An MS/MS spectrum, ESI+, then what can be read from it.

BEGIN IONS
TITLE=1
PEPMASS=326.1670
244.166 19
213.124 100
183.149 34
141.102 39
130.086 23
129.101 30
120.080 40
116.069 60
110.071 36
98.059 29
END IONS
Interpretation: Small ions: 116.069 C5H10NO2+. Tentative formulas, best first: C15H24N3O5+ (96% of fragment height). It comes off at 122 s.

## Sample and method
Organism or sample type: Photorhabdus or Xenorhabdus
Instrument: impact
Preparation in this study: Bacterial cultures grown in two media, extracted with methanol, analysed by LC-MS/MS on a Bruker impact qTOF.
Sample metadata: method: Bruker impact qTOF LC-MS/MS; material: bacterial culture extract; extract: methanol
Data set: PhotoXeno Thai screen
